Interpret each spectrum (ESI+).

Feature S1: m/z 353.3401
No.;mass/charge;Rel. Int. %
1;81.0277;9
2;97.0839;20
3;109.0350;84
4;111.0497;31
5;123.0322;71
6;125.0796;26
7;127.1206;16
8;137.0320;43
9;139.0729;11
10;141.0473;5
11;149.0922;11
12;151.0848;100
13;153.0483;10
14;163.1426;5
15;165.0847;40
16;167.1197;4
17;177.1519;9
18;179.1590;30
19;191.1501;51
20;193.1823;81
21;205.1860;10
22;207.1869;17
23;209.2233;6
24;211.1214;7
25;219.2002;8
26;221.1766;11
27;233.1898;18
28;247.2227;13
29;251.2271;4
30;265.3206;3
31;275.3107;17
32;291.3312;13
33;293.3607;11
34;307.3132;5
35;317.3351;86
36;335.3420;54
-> The ion is C23H45O2+. A better scan would help confirm this. Some main peaks are unassigned, so the spectrum may be mixed. Retention time: 1426 s.

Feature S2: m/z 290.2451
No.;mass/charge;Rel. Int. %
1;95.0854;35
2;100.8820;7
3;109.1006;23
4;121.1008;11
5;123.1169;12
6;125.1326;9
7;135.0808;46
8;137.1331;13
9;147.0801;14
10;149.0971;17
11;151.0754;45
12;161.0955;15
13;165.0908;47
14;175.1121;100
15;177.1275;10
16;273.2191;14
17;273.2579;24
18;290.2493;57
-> Precursor loses NH3 to 273.2191. By mass alone: 123.1169 C9H15+, 109.1006 C8H13+, 95.0854 C7H11+. Retention time: 1445 s.

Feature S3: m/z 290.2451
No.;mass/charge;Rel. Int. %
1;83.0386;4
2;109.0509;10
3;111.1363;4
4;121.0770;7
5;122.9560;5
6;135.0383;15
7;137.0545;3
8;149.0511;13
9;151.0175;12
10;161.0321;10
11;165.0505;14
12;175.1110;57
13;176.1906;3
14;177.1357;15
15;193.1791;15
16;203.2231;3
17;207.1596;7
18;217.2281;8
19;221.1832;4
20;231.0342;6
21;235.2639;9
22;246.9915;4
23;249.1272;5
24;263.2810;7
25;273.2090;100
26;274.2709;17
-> Tentative composition C17H33NNaO+. This ion alone may not settle the call. Retention time: 1446 s.

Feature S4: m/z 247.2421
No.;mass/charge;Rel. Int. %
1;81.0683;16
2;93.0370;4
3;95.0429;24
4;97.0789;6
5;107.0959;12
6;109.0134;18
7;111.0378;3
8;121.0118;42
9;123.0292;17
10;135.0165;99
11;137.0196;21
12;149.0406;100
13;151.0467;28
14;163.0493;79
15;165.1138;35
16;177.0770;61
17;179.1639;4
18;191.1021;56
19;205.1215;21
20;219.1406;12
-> The ion is C18H31+. A better scan would help confirm this. Some main peaks are unassigned, so the spectrum may be mixed. Retention time: 1455 s.

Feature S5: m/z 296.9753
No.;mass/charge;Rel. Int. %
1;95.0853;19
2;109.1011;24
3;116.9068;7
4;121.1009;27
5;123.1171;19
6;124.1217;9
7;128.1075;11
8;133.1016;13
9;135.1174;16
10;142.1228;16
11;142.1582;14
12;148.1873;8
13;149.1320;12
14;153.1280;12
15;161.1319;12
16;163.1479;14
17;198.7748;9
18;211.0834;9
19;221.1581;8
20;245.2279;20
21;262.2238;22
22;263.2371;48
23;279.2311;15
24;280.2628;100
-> By mass alone: 95.0853 C7H11+. Retention time: 1489 s.

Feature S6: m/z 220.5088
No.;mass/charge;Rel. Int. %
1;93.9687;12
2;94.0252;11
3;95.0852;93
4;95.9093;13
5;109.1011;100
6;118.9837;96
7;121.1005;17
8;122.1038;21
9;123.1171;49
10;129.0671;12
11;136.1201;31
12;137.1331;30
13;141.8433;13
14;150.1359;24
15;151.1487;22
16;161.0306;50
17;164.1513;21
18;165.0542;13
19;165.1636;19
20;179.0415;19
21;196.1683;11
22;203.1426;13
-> Unknown. Retention time: 1519 s.

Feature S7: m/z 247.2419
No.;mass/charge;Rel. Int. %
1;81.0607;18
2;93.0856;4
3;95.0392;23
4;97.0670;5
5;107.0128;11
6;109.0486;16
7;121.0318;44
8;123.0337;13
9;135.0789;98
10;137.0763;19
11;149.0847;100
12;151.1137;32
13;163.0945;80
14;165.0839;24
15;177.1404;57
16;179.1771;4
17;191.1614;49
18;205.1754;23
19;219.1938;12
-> The ion is C18H31+. A better scan would help confirm this. Some main peaks are unassigned, so the spectrum may be mixed. Retention time: 1521 s.

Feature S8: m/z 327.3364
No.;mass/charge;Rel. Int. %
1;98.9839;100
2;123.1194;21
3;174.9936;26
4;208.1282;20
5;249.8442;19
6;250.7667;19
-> Tentative composition C20H43N2O+. A better scan would help confirm this. Retention time: 1522 s.

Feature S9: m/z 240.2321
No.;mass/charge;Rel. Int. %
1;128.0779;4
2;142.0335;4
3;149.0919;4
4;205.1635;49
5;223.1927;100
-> Tentative composition C15H30NO+. Retention time: 1526 s.

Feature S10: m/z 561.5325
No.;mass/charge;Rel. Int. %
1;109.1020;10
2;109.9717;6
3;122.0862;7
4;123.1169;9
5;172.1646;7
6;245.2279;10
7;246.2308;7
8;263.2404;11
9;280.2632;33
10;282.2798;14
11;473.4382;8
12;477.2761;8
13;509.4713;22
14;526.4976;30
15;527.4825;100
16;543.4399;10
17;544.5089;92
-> Precursor loses H2O + NH3 to 526.4976. Tentative composition C34H70N2NaO2+. This ion alone may not settle the call. Retention time: 1528 s.

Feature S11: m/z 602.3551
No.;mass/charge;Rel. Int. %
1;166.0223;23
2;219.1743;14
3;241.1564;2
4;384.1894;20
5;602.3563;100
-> Fragments: 384.1894 C19H27N3NaO4+, 219.1743 C15H23O+, 166.0223 C4H5N3NaO3+. [M+Na]+ of C34H49N3O5, probably Cn1c(=O)n(Cc2cc(C(C)(C)C)c(O)c(C(C)(C)C)c2)c(=O)n(Cc2cc(C(C)(C)C)c(O)c(C(C)(C)C)c2)c1=O. (p = 0.77). Retention time: 1538 s.
Structure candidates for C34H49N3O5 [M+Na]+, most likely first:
  0.77 Cn1c(=O)n(Cc2cc(C(C)(C)C)c(O)c(C(C)(C)C)c2)c(=O)n(Cc2cc(C(C)(C)C)c(O)c(C(C)(C)C)c2)c1=O
  0.23 not listed

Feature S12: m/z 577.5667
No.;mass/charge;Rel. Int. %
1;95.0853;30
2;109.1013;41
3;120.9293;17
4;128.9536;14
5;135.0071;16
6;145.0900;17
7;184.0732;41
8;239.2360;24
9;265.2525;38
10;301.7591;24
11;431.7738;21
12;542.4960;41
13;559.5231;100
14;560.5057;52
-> By mass alone: 109.1013 C8H13+, 95.0853 C7H11+. Retention time: 1547 s.

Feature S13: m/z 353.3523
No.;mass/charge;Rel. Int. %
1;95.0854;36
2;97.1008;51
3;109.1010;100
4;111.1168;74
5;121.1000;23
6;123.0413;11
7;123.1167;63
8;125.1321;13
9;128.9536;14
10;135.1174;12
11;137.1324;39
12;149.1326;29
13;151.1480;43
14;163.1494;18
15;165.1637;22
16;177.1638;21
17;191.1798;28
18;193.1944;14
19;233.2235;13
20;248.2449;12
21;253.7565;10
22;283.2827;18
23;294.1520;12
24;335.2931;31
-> Tentative composition C22H45N2O+. A better scan would help confirm this. (p = 0.71). Retention time: 1564 s.

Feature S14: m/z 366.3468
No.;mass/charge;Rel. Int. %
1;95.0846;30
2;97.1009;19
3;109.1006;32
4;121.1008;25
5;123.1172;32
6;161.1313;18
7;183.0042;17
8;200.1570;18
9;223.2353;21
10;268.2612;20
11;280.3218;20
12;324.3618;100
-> By mass alone: 123.1172 C9H15+, 121.1008 C9H13+, 109.1006 C8H13+. Retention time: 1571 s.

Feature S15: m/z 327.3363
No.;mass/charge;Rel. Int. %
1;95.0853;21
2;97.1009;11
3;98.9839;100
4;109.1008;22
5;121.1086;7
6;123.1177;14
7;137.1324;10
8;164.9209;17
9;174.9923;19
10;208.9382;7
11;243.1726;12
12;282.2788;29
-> Precursor loses C2H7N to 282.2788. Tentative composition C20H43N2O+. This ion alone may not settle the call. Retention time: 1584 s.

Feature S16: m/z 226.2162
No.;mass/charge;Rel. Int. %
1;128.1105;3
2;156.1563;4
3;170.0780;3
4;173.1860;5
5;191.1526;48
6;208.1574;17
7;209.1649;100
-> The ion is C14H28NO+. A better scan would help confirm this. Some main peaks are unassigned, so the spectrum may be mixed. Retention time: 1594 s.

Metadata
Sample origin: Homo sapiens
Acquired on: LTQ Orbitrap Velos
Material: Calu-3 2B4 cells
Treatment: MERS-CoV delta35 mutant infection
Method: lipidomics, positive mode
Time: 7 hours
Project: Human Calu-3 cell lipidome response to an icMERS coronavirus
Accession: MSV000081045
